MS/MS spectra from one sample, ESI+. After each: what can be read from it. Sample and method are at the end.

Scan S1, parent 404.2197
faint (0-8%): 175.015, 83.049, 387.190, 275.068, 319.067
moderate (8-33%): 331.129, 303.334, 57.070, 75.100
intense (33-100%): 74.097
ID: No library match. Formula: undetermined. Low-mass fragments fit 83.049 C5H7O+, 74.097 C4H12N+, 57.070 C4H9+. Retention time: 545 s.

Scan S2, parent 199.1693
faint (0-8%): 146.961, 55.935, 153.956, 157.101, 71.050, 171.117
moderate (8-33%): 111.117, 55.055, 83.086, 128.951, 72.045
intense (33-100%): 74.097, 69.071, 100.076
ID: The ion is C12H23O2+. Retention time: 547 s.

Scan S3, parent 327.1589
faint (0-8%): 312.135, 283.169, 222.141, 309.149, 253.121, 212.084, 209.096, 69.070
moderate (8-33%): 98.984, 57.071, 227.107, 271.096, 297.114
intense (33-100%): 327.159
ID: C20H23O4+; most likely C20H22O4 as [M+H]+. No structure assigned. (p = 0.86). Retention time: 547 s.
Chance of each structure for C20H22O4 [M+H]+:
  CC(C)(C)c1cc(O)c2c(c1)OC(C)(C)c1ccc(C(=O)O)cc1-2 (0.12)
  CC(C)(C)C1=CC(=O)C=C(C2=CC(=O)C=C(C(C)(C)C)C2=O)C1=O (0.04)
  CC(C)(C)C1=CC(=O)C(C2=CC(=O)C(C(C)(C)C)=CC2=O)=CC1=O (0.04)
  none of these (0.80)
Assigned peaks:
  57.071 = C4H9+
  69.070 = C5H9+
  209.096 = C15H13O+
  212.084 = C14H12O2+•
  222.141 = C17H18+•
  227.107 = C15H15O2+
  297.114 = C18H17O4+ loss of C2H6
  309.149 = C20H21O3+ loss of H2O
  327.159 = C20H23O4+ (precursor)

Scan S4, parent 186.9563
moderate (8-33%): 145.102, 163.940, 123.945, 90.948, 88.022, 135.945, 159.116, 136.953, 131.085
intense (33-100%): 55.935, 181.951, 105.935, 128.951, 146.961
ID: Likely inorganic or metal-containing ion. (p = 0.80). Retention time: 549 s.

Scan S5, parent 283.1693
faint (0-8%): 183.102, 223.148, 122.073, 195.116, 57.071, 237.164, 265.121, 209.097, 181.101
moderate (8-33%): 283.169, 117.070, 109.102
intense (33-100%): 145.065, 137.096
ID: C19H23O2+; most likely C19H22O2 as [M+H]+. No structure assigned. (p = 0.89). Retention time: 553 s.
Assigned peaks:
  57.071 = C4H9+
  109.102 = C8H13+
  117.070 = C9H9+
  137.096 = C9H13O+
  145.065 = C10H9O+
  223.148 = C17H19+ loss of C2H4O2
  237.164 = C18H21+ loss of CH2O2
  283.169 = C19H23O2+ (precursor)

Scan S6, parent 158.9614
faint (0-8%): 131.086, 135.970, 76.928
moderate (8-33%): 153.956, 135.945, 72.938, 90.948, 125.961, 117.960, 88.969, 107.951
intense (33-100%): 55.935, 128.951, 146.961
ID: Likely inorganic or metal-containing ion. (p = 0.80). Retention time: 557 s.

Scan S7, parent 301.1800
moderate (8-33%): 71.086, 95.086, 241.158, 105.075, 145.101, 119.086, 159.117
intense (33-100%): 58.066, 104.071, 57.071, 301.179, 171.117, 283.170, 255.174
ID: The ion is C19H25O3+. (p = 0.97). Retention time: 557 s.
Assigned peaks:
  57.071 = C4H9+
  71.086 = C5H11+
  95.086 = C7H11+
  119.086 = C9H11+
  145.101 = C11H13+
  159.117 = C12H15+
  171.117 = C13H15+
  255.174 = C18H23O+ loss of CH2O2
  283.170 = C19H23O2+ loss of H2O
  301.179 = C19H25O3+ (precursor)

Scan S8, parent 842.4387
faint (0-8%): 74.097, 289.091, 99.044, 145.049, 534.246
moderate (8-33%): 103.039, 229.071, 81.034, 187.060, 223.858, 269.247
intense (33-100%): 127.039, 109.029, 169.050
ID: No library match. Formula: undetermined. Low-mass fragments fit 127.039 C6H7O3+, 109.029 C6H5O2+, 103.039 C4H7O3+, 99.044 C5H7O2+, 81.034 C5H5O+. Retention time: 558 s.

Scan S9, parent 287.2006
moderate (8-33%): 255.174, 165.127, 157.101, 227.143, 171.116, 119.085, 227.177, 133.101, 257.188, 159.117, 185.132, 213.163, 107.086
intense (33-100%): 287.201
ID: The ion is C19H27O2+. (p = 1.00). Retention time: 558 s.
Assigned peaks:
  107.086 = C8H11+
  119.085 = C9H11+
  133.101 = C10H13+
  157.101 = C12H13+
  159.117 = C12H15+
  227.143 = C16H19O+ loss of C3H8O
  287.201 = C19H27O2+ (precursor)

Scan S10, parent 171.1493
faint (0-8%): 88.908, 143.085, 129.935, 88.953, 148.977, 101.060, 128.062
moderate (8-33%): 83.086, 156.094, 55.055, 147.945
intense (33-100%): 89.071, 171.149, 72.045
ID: C9H19N2O+; most likely C9H18N2O as [M+H]+. No structure assigned. (p = 0.89). Retention time: 560 s.
Chance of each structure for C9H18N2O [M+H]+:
  3-Cyclohexyl-1,1-dimethylurea, CN(C)C(=O)NC1CCCCC1 (0.14)
  none of these (0.86)
Assigned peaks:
  55.055 = C4H7+
  72.045 = C3H6NO+ loss of C6H13N
  83.086 = C6H11+ loss of C3H8N2O
  89.071 = C3H9N2O+ loss of C6H10
  171.149 = C9H19N2O+ (precursor)

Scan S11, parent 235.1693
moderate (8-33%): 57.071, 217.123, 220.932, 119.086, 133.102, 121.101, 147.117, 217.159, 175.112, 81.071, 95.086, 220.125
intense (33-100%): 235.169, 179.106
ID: C15H23O2+; most likely C15H22O2 as [M+H]+. No structure assigned. (p = 0.79). Retention time: 561 s.
Assigned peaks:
  57.071 = C4H9+
  81.071 = C6H9+
  95.086 = C7H11+
  119.086 = C9H11+
  121.101 = C9H13+
  133.102 = C10H13+
  147.117 = C11H15+ loss of C4H8O2
  175.112 = C12H15O+ loss of C3H8O
  179.106 = C11H15O2+ loss of C4H8
  217.159 = C15H21O+ loss of H2O
  235.169 = C15H23O2+ (precursor)

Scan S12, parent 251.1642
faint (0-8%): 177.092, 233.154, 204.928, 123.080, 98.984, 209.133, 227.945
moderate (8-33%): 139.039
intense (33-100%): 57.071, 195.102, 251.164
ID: [M+H]+ of C15H22O3, probably 3,5-Di-Tert-Butyl-4-Hydroxybenzoic Acid, CC(C)(C)c1cc(C(=O)O)cc(C(C)(C)C)c1O. Class: Benzene and substituted derivatives. (p = 0.70). Retention time: 561 s.
Chance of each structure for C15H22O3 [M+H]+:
  3,5-Di-Tert-Butyl-4-Hydroxybenzoic Acid, CC(C)(C)c1cc(C(=O)O)cc(C(C)(C)C)c1O (0.70)
  none of these (0.30)
Assigned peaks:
  57.071 = C4H9+ (piece *C(C)(C)C)
  139.039 = C7H7O3+
  195.102 = C11H15O3+ (piece *c1cc(C(=O)O)cc(C(C)(C)C)c1O)
  251.164 = C15H23O3+ (precursor)

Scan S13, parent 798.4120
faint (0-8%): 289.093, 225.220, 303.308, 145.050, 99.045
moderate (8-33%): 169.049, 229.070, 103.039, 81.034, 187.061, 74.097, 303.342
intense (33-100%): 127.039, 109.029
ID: C36H64NO18+; most likely C36H60O18 as [M+NH4]+. No structure assigned. (p = 0.81). Retention time: 565 s.
Chance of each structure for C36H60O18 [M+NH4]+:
  CC(=O)OCC1OC(OCCCCCCCCCCCCCCC(O)C(=O)O)C(O)C(O)C1OC1OC(CO)C(OC(C)=O)C(OC(C)=O)C1OC(C)=O (0.25)
  none of these (0.75)
Assigned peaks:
  81.034 = C5H5O+
  99.045 = C5H7O2+
  103.039 = C4H7O3+
  109.029 = C6H5O2+
  127.039 = C6H7O3+
  145.050 = C6H9O4+
  169.049 = C8H9O4+
  187.061 = C8H11O5+
  289.093 = C12H17O8+

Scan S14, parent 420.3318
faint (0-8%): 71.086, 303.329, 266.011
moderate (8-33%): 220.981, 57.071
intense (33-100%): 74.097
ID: Ion formula probably C22H46NO6+. (p = 0.68). Retention time: 567 s.
Assigned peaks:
  57.071 = C4H9+
  71.086 = C5H11+
  74.097 = C4H12N+

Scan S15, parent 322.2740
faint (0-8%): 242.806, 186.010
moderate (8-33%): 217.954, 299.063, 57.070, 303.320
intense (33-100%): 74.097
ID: The ion is C20H36NO2+. This scan alone may not settle the call. (p = 0.98). Retention time: 568 s.
Assigned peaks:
  57.070 = C4H9+
  74.097 = C4H12N+

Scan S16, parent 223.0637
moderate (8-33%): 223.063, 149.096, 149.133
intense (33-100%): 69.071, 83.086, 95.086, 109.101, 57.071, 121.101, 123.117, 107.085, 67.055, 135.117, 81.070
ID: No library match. Formula: undetermined. Low-mass fragments fit 107.085 C8H11+, 95.086 C7H11+, 83.086 C6H11+, 81.070 C6H9+, 69.071 C5H9+, 67.055 C5H7+, 57.071 C4H9+. Retention time: 572 s.

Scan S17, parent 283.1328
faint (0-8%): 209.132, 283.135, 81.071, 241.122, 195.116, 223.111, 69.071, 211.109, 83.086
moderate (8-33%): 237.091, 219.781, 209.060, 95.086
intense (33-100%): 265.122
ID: C18H19O3+; most likely C18H18O3 as [M+H]+. No structure assigned. (p = 0.84). Retention time: 573 s.
Assigned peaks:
  69.071 = C5H9+
  81.071 = C6H9+
  83.086 = C6H11+
  95.086 = C7H11+
  209.060 = C14H9O2+ loss of C4H10O
  237.091 = C16H13O2+ loss of C2H6O
  241.122 = C16H17O2+ loss of C2H2O
  265.122 = C18H17O2+ loss of H2O
  283.135 = C18H19O3+ (precursor)

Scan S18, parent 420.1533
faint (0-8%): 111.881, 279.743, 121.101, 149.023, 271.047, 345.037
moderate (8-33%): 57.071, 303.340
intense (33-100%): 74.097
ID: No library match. Formula: undetermined. Low-mass fragments fit 149.023 C8H5O3+, 74.097 C4H12N+. Retention time: 574 s.

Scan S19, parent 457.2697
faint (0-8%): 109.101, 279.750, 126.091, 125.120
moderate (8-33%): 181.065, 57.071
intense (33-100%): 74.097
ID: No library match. Tentative formulas, best first: C26H37N2O5+ (score 0.82, explains 73%). Top candidate: [M+H]+ of C26H36N2O5. Assuming C26H37N2O5+: main product ions: 181.065 C13H9O+, 74.097 C4H12N+, 57.071 C4H9+. Retention time: 575 s.

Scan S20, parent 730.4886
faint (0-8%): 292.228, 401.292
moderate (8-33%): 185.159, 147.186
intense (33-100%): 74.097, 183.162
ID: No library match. Tentative formulas, best first: C42H68NO9+ (score 0.61, explains 57%). Top candidate: [M+H]+ of C42H67NO9. Assuming C42H68NO9+: fragment formulas: 292.228 C18H30NO2+, 74.097 C4H12N+. Retention time: 581 s.

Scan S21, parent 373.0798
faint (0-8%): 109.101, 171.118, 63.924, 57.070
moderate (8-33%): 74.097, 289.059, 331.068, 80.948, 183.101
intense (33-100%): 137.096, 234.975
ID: Ion formula probably C20H22BrO2+. This ion alone may not settle the call. (p = 0.63). Retention time: 585 s.
Assigned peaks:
  57.070 = C4H9+
  109.101 = C8H13+
  137.096 = C9H13O+
  171.118 = C13H15+
  234.975 = C11H8BrO+
  289.059 = C16H18Br+ loss of C4H4O2

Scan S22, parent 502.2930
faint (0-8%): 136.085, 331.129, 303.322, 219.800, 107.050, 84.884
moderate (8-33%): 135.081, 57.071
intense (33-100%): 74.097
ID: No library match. Formula: undetermined. Low-mass fragments fit 135.081 C9H11O+, 74.097 C4H12N+. Retention time: 586 s.

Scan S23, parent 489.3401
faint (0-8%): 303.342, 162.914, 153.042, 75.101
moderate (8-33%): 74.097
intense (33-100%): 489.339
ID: Ion formula probably C24H50NaO8+. This ion alone may not settle the call. Retention time: 593 s.

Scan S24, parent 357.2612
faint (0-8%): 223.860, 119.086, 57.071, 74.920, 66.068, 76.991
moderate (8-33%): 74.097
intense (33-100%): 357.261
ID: The ion is C18H38NaO5+. This ion alone may not settle the call. Retention time: 595 s.

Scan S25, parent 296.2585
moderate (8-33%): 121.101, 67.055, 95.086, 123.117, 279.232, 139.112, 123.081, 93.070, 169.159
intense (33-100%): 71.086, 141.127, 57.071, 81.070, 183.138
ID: C18H34NO2+; most likely C18H30O2 as [M+NH4]+. No structure assigned. (p = 0.71). Retention time: 596 s.
Assigned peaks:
  57.071 = C4H9+
  67.055 = C5H7+
  71.086 = C5H11+
  81.070 = C6H9+
  93.070 = C7H9+
  95.086 = C7H11+
  121.101 = C9H13+
  123.081 = C8H11O+
  123.117 = C9H15+
  139.112 = C9H15O+
  141.127 = C9H17O+
  169.159 = C11H21O+
  183.138 = C11H19O2+
  279.232 = C18H31O2+ loss of NH3

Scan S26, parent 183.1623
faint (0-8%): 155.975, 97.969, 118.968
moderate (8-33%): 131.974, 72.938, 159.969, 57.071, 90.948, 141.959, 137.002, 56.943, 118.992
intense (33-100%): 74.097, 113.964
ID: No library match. Formula: undetermined. Low-mass fragments fit 74.097 C4H12N+. Retention time: 596 s.

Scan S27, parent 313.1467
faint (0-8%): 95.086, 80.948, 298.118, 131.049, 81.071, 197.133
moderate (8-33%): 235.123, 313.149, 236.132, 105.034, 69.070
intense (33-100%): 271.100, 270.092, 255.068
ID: Ion formula probably C19H22ClN2+. (p = 0.61). Retention time: 597 s.
Assigned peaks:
  69.070 = C5H9+
  81.071 = C6H9+
  95.086 = C7H11+
  197.133 = C15H17+
  235.123 = C16H15N2+ loss of C3H7Cl
  236.132 = C16H16N2+•
  255.068 = C15H12ClN2+ loss of C4H10
  271.100 = C16H16ClN2+ loss of C3H6
  313.149 = C19H22ClN2+ (precursor)

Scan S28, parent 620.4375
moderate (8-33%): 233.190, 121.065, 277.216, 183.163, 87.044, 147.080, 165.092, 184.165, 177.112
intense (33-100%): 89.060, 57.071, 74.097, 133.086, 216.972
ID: The ion is C32H62NO10+. This scan alone may not settle the call. (p = 0.98). Retention time: 599 s.
Assigned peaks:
  57.071 = C4H9+
  87.044 = C4H7O2+
  89.060 = C4H9O2+
  121.065 = C8H9O+
  133.086 = C6H13O3+
  165.092 = C10H13O2+
  177.112 = C8H17O4+
  233.190 = C16H25O+

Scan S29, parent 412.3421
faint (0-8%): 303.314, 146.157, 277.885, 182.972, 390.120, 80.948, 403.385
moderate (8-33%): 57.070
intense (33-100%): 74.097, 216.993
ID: The ion is C24H46NO4+. This scan alone may not settle the call. (p = 0.95). Retention time: 604 s.
Assigned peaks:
  57.070 = C4H9+
  74.097 = C4H12N+

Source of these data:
Source given for the study: environmental samples
Acquired on: Q Exactive
Setting: CTD cast seawater
Material: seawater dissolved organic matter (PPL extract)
Method: LC-MS/MS positive mode, Q Exactive
Study: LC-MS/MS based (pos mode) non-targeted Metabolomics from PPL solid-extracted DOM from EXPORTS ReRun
Tags: dom, EXPORTS, Marine Metabolomics
